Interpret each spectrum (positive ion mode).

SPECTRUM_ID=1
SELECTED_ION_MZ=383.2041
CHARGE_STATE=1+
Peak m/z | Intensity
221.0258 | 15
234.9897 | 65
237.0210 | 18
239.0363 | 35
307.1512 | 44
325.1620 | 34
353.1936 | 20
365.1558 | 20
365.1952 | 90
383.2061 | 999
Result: Precursor loses CH2O to 353.1936. Main product ions: 353.1936 C17H30NaO6+, 325.1620 C15H26NaO6+, 307.1512 C15H24NaO5+. C18H32NaO7+; most likely C18H32O7 as [M+Na]+. No structure assigned. Retention 165 s.

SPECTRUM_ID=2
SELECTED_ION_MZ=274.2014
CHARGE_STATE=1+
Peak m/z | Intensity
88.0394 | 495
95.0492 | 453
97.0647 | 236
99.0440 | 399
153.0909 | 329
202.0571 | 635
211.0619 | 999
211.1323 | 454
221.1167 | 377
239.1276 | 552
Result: The ion is C14H28NO4+. A better scan would help confirm this. Much of the strong signal is not assigned to this ion. Retention 161 s.

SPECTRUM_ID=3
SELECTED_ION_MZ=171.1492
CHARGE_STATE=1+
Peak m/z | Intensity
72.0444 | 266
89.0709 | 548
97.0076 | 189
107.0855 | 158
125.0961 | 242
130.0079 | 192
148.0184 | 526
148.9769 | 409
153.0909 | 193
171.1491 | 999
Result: The ion is C9H19N2O+. A better scan would help confirm this. Retention 161 s.

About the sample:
Source given for the study: built environment
MS platform: Q Exactive
Study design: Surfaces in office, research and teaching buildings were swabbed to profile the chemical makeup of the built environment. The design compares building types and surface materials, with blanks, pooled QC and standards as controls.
Setting: office building
Method: C18 positive ESI Q Exactive Plus
Surface location: door_handle_labOrOffice
Material: metal surface swab
Extract: 50% ethanol
Study: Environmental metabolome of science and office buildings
Tags: built environment
